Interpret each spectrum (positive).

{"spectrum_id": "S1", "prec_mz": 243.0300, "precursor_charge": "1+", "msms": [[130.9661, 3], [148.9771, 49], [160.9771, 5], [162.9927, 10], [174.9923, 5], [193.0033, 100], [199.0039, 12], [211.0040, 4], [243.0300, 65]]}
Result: Reads as metal adduct ion. It comes off at 348 s.

{"spectrum_id": "S2", "prec_mz": 113.0708, "precursor_charge": "1+", "msms": [[69.0451, 22, "C3H5N2+ (loss of C2H4O)"], [77.8756, 2], [83.0605, 100, "C4H7N2+ (loss of CH2O)"], [97.0006, 2], [113.0710, 67, "precursor"]]}
Result: C5H9N2O+; most likely C5H8N2O as [M+H]+. No structure assigned. It comes off at 341 s.

{"spectrum_id": "S3", "prec_mz": 333.2999, "precursor_charge": "1+", "msms": [[57.0704, 29, "C4H9+"], [70.8778, 6], [71.0858, 34, "C5H11+"], [85.1012, 26, "C6H13+"], [89.0599, 100], [133.0861, 10], [151.0963, 27, "C6H15O4+"], [251.7976, 6], [308.9934, 6]]}
Result: [M+H]+ of C19H40O4; a weak lead is 2-[2-(2-tridecoxyethoxy)ethoxy]ethanol, CCCCCCCCCCCCCOCCOCCOCCO or something close to it. Likely class: Organooxygen compounds. It comes off at 165 s.
Ranked candidates for C19H40O4 [M+H]+: 64% 2-[2-(2-tridecoxyethoxy)ethoxy]ethanol, CCCCCCCCCCCCCOCCOCCOCCO; 4% 2-[2-[2-(11-methyldodecoxy)ethoxy]ethoxy]ethanol, CC(C)CCCCCCCCCCOCCOCCOCCO; 32% something else

{"spectrum_id": "S4", "prec_mz": 556.4412, "precursor_charge": "1+", "msms": [[57.0703, 26, "C4H9+"], [61.9102, 4], [71.0859, 11, "C5H11+"], [85.1015, 9, "C6H13+"], [89.0598, 100, "C4H9O2+"], [92.9026, 5], [133.0860, 44, "C6H13O3+"], [216.7802, 5], [523.8304, 5]]}
Result: Likely Octaethylene glycol monododecyl ether, CCCCCCCCCCCCOCCOCCOCCOCCOCCOCCOCCOCCO or a close isomer (C28H58O9, [M+NH4]+). Likely class: Organooxygen compounds. It comes off at 160 s.
Ranked candidates for C28H58O9 [M+NH4]+: 73% Octaethylene glycol monododecyl ether, CCCCCCCCCCCCOCCOCCOCCOCCOCCOCCOCCOCCO; 27% something else

{"spectrum_id": "S5", "prec_mz": 526.4317, "precursor_charge": "1+", "msms": [[57.0703, 8, "C4H9+"], [71.0857, 12, "C5H11+"], [85.1012, 6, "C6H13+"], [89.0598, 100], [90.0337, 5], [133.0860, 40], [138.0307, 5], [166.8854, 5], [166.9180, 5], [177.1124, 11], [241.1564, 6], [316.3199, 6, "C19H42NO2+"], [327.2005, 8, "C14H31O8+"]]}
Result: [M+NH4]+ of C27H56O8; a weak lead is CCCCCCCCCCCCCOCCOCCOCCOCCOCCOCCOCCO or something close to it. Likely class: Organooxygen compounds. It comes off at 164 s.
Ranked candidates for C27H56O8 [M+NH4]+: 69% CCCCCCCCCCCCCOCCOCCOCCOCCOCCOCCOCCO; 4% CC(C)CCCCCCCCCCOCCOCCOCCOCCOCCOCCOCCO; 27% something else

{"spectrum_id": "S6", "prec_mz": 336.3270, "precursor_charge": "1+", "msms": [[55.0547, 27, "C4H7+"], [57.0704, 33, "C4H9+"], [67.0546, 39, "C5H7+"], [69.0704, 54, "C5H9+"], [71.0860, 16, "C5H11+"], [81.0701, 82, "C6H9+"], [83.0858, 62, "C6H11+"], [89.0597, 14], [93.0699, 24, "C7H9+"], [95.0856, 100, "C7H11+"], [97.1012, 35, "C7H13+"], [109.1014, 39, "C8H13+"], [121.1015, 26, "C9H13+"], [123.1169, 25, "C9H15+"], [133.1009, 26, "C10H13+"], [135.1170, 13, "C10H15+"], [137.1321, 15, "C10H17+"], [147.1165, 26, "C11H15+"], [151.0970, 26], [301.2884, 32, "C22H37+ (loss of H2O + NH3)"], [319.2996, 58, "C22H39O+ (loss of NH3)"], [336.3268, 43, "precursor"]]}
Result: A weak lead: FA 22:2 amide, C22H41NO, [M+H]+. It comes off at 160 s.

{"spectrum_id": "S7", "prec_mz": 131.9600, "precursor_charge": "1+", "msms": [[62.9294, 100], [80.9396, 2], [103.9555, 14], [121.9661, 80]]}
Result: Reads as inorganic or metal-containing ion. It comes off at 347 s.

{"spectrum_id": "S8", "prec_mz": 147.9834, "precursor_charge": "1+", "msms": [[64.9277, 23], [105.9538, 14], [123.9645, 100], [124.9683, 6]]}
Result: Reads as inorganic or metal-containing ion. It comes off at 161 s.

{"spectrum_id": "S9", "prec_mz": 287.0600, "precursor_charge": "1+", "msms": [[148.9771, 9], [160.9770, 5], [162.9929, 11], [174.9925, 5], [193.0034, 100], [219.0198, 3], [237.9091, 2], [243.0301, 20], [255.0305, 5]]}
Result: Likely iron adduct ion: FeC14H17NO2+. It comes off at 349 s.

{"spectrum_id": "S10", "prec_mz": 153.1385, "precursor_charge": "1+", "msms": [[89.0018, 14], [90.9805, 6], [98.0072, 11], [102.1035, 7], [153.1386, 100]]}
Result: Ion formula probably C9H17N2+. It comes off at 278 s.

{"spectrum_id": "S11", "prec_mz": 259.1905, "precursor_charge": "1+", "msms": [[55.0547, 14, "C4H7+"], [57.0704, 23, "C4H9+"], [71.0859, 23, "C5H11+"], [83.0491, 13, "C5H7O+"], [101.0598, 85, "C5H9O2+"], [111.0441, 85, "C6H7O2+"], [129.0546, 100, "C6H9O3+"], [147.0650, 86, "C6H11O4+"], [229.9939, 3]]}
Result: Likely Mono(2-ethylhexyl) adipate, CCCCC(CC)COC(=O)CCCCC(=O)O or a close isomer (C14H26O4, [M+H]+). Likely class: Fatty Acyls. It comes off at 177 s.
Ranked candidates for C14H26O4 [M+H]+: 20% Mono(2-ethylhexyl) adipate, CCCCC(CC)COC(=O)CCCCC(=O)O; 4% Diisobutyl adipate, CC(C)COC(=O)CCCCC(=O)OCC(C)C; 76% something else

{"spectrum_id": "S12", "prec_mz": 438.3792, "precursor_charge": "1+", "msms": [[56.9041, 6], [71.0857, 8, "C5H11+"], [89.0598, 100], [91.9117, 7], [133.0860, 52], [134.9547, 7], [219.8235, 7], [239.1492, 43, "C10H23O6+"], [287.2264, 7]]}
Result: C23H52NO6+; most likely C23H48O6 as [M+NH4]+. No structure assigned. Likely class: Organooxygen compounds. It comes off at 164 s.
Ranked candidates for C23H48O6 [M+NH4]+: 13% 2-[2-[2-[2-(2-tridecoxyethoxy)ethoxy]ethoxy]ethoxy]ethanol, CCCCCCCCCCCCCOCCOCCOCCOCCOCCO; 8% CCCCCCCCCCCC(C)OCCOCCOCCOCCOCCO (in silico); 3% CCCCCCCC(CCCCC)OCCOCCOCCOCCOCCO; 76% something else

{"spectrum_id": "S13", "prec_mz": 547.3995, "precursor_charge": "1+", "msms": [[57.0705, 12, "C4H9+"], [71.0860, 46, "C5H11+"], [93.9115, 6], [108.9900, 5], [113.1324, 11, "C8H17+"], [193.0131, 100, "C9H5O5+"], [211.0660, 7], [249.0257, 6], [274.7070, 6], [279.3255, 6], [305.1380, 94, "C17H21O5+"], [361.0386, 7]]}
Result: C33H55O6+; most likely C33H54O6 as [M+H]+. No structure assigned. Likely class: Benzene and substituted derivatives. It comes off at 224 s.
Ranked candidates for C33H54O6 [M+H]+: 30% Tris(2-ethylhexyl)trimellitate, CCCCC(CC)COC(=O)c1ccc(C(=O)OCC(CC)CCCC)c(C(=O)OCC(CC)CCCC)c1; 12% tris(6-methylheptyl) benzene-1,2,4-tricarboxylate, CC(C)CCCCCOC(=O)c1ccc(C(=O)OCCCCCC(C)C)c(C(=O)OCCCCCC(C)C)c1; 11% trioctyl benzene-1,2,4-tricarboxylate, CCCCCCCCOC(=O)c1ccc(C(=O)OCCCCCCCC)c(C(=O)OCCCCCCCC)c1; 4% tris(2-ethylhexyl) benzene-1,2,3-tricarboxylate, CCCCC(CC)COC(=O)c1cccc(C(=O)OCC(CC)CCCC)c1C(=O)OCC(CC)CCCC; 4% tris(6-methylheptyl) benzene-1,2,3-tricarboxylate, CC(C)CCCCCOC(=O)c1cccc(C(=O)OCCCCCC(C)C)c1C(=O)OCCCCCC(C)C; 39% something else

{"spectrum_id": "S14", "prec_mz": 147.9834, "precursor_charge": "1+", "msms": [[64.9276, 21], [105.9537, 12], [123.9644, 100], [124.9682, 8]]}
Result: Reads as inorganic or metal-containing ion. It comes off at 267 s.

{"spectrum_id": "S15", "prec_mz": 565.5663, "precursor_charge": "1+", "msms": [[281.2950, 31, "C18H37N2+"], [282.2787, 99, "C18H36NO+"], [283.2823, 6], [299.3054, 21, "C18H39N2O+"], [309.3261, 30, "C20H41N2+"], [310.3098, 100, "C20H40NO+"], [311.3134, 6], [327.3369, 17, "C20H43N2O+"], [565.5687, 6, "precursor"]]}
Result: [M+H]+ of C36H72N2O2; a weak lead is N-[2-(hexadecanoylamino)ethyl]octadecanamide, CCCCCCCCCCCCCCCCCC(=O)NCCNC(=O)CCCCCCCCCCCCCCC or something close to it. Likely class: Fatty Acyls. It comes off at 276 s.
Ranked candidates for C36H72N2O2 [M+H]+: 43% N-[2-(hexadecanoylamino)ethyl]octadecanamide, CCCCCCCCCCCCCCCCCC(=O)NCCNC(=O)CCCCCCCCCCCCCCC; 57% something else

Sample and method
Acquired on: Q Exactive
Method: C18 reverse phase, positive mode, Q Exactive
Run type: blank
Data set: ONR Primary - Stool
Tags: GNPS, stool, sleep, metabolomics
